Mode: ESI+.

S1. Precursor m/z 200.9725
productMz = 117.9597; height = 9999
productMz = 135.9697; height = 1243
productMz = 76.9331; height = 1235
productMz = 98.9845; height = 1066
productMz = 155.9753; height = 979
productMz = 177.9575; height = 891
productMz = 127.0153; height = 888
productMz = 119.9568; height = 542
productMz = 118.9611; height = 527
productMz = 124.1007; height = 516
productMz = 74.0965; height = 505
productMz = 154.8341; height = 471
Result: Reads as inorganic or metal-containing ion. Observed at 8.1 min.

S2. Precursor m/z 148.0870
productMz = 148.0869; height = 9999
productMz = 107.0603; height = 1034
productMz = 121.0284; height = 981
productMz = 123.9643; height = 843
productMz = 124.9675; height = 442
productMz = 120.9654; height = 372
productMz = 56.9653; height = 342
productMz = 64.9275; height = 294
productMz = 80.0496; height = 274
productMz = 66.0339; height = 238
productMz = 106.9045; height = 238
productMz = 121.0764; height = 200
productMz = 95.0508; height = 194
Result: Best ion formula, uncertain: C8H10N3+. Observed at 8.0 min.

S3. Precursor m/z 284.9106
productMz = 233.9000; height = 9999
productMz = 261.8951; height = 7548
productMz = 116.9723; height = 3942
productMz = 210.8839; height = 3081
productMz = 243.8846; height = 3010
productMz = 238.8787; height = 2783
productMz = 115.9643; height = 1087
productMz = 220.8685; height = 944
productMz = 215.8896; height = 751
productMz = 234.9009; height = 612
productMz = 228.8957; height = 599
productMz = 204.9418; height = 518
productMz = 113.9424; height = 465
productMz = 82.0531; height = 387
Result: Reads as inorganic or metal-containing ion. Observed at 8.2 min.

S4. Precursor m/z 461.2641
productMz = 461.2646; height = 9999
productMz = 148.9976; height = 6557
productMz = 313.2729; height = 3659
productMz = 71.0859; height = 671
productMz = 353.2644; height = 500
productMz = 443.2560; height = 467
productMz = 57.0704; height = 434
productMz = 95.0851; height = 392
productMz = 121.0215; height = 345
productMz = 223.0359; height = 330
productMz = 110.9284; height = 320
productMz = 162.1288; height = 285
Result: [M+Na]+ of C21H43O7P; a weak lead is CCCCCCCCCCCCCCCC(=O)OCC(O)COP(=O)(O)OCC or something close to it. Class: Glycerophospholipids. Observed at 8.2 min.
Peak formulas, by exact mass: 57.0704 = C4H9+ | 71.0859 = C5H11+ | 95.0851 = C7H11+ | 148.9976 = C2H7NaO4P+ | 313.2729 = C19H37O3+ | 461.2646 = C21H43NaO7P+ (precursor)
Ranked candidates for C21H43O7P [M+Na]+: CCCCCCCCCCCCCCCC(=O)OCC(O)COP(=O)(O)OCC: 0.55 | CCCCCCCCCCCCCCCC(=O)OCC(O)COP(=O)(OC)OC: 0.24 | something else: 0.21

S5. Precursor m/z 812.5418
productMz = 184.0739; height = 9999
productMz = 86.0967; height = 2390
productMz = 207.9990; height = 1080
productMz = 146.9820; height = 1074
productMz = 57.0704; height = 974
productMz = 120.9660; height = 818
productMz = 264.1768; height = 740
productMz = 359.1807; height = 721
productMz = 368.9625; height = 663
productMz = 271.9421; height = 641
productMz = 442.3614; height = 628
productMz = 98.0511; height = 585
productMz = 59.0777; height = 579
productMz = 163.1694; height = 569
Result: Ion formula C44H79NO10P+; adduct and structure open. Class: Glycerophospholipids. A better scan would help confirm this. Observed at 8.2 min.
Peak formulas, by exact mass: 57.0704 = C4H9+ | 86.0967 = C5H12N+ | 184.0739 = C5H15NO4P+ | 359.1807 = C28H23+

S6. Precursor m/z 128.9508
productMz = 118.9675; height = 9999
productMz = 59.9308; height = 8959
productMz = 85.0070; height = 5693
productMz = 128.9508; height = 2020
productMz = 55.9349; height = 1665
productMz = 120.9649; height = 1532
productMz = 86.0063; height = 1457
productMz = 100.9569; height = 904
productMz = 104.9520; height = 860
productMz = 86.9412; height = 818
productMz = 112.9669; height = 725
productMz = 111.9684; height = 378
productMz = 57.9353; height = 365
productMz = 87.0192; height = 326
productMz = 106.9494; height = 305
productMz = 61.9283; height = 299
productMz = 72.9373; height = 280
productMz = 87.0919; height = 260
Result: Reads as inorganic or metal-containing ion. Observed at 8.0 min.

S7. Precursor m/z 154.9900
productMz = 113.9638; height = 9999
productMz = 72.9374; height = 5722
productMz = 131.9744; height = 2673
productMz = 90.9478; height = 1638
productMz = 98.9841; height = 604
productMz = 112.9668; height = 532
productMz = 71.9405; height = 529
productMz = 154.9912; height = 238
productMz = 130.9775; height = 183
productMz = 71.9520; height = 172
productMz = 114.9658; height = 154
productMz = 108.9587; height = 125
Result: Reads as inorganic or metal-containing ion. Observed at 8.1 min.

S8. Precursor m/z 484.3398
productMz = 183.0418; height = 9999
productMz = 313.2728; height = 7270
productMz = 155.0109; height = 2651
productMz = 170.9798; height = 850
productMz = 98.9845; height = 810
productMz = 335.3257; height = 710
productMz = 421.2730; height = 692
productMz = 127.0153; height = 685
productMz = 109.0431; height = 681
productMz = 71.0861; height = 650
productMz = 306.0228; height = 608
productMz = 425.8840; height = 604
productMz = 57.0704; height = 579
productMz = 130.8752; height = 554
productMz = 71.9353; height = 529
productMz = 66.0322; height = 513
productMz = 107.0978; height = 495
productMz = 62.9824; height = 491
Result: Best ion formula, uncertain: C23H51NO7P+. This ion alone may not settle the call. Observed at 8.2 min.
Peak formulas, by exact mass: 57.0704 = C4H9+ | 71.0861 = C5H11+ | 98.9845 = H4O4P+ | 127.0153 = C2H8O4P+ | 155.0109 = C3H8O5P+ | 183.0418 = C5H12O5P+ | 313.2728 = C19H37O3+ | 421.2730 = C21H42O6P+

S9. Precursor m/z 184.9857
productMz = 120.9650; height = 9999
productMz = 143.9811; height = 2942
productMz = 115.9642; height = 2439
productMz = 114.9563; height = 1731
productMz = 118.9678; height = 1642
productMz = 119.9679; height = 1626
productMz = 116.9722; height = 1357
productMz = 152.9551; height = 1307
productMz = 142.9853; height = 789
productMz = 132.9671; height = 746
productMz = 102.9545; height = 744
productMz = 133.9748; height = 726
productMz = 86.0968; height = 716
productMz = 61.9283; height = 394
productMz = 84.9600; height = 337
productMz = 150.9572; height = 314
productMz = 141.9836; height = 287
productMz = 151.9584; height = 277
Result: Reads as inorganic or metal-containing ion. Observed at 8.0 min.

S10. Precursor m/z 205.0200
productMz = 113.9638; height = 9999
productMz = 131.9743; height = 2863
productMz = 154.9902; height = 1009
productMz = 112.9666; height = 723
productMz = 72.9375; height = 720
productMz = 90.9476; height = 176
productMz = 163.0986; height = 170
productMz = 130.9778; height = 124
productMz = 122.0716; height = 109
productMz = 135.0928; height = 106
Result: Reads as inorganic or metal-containing ion. Observed at 8.0 min.

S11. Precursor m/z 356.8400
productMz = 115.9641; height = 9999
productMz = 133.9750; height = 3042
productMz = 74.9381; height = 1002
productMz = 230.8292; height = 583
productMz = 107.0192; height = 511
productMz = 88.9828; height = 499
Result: Reads as inorganic or metal-containing ion. Observed at 8.1 min.

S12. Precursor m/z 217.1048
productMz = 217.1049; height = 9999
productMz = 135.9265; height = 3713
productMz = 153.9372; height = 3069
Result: Reads as inorganic or metal-containing ion. A better scan would help confirm this. Observed at 8.1 min.

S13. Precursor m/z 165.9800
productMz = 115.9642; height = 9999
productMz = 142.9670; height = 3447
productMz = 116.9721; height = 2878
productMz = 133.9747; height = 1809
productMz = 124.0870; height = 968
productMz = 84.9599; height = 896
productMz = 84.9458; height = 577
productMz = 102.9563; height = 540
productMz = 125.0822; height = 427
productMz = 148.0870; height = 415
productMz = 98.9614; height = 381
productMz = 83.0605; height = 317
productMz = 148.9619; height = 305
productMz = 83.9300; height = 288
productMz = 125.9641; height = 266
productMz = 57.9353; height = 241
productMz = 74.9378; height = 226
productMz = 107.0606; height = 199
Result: Reads as inorganic or metal-containing ion. Observed at 8.0 min.

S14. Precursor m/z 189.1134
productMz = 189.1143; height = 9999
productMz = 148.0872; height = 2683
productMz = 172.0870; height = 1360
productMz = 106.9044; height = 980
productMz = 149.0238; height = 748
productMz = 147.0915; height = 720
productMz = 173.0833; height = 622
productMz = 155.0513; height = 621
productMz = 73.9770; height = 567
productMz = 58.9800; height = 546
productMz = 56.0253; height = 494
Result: Best ion formula, uncertain: C10H13N4+. Observed at 8.2 min.
Peak formulas, by exact mass: 147.0915 = C9H11N2+ | 148.0872 = C8H10N3+ | 172.0870 = C10H10N3+ | 173.0833 = C9H9N4+ | 189.1143 = C10H13N4+ (precursor)

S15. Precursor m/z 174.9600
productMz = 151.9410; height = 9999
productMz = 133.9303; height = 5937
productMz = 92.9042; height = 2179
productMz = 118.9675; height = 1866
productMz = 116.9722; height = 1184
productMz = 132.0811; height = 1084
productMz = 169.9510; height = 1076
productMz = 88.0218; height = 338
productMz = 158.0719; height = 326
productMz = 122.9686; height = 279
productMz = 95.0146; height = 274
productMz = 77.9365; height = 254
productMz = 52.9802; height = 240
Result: Reads as inorganic or metal-containing ion. Observed at 8.2 min.

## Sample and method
Sample origin: Mus musculus
Mass spectrometer: Q Exactive
Preparation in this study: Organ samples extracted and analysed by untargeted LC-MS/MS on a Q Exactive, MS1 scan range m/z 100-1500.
Material: lung
Sex: female
Dataset: ABX 3D Mouse Plates 22-28
Keywords: 3DMouse
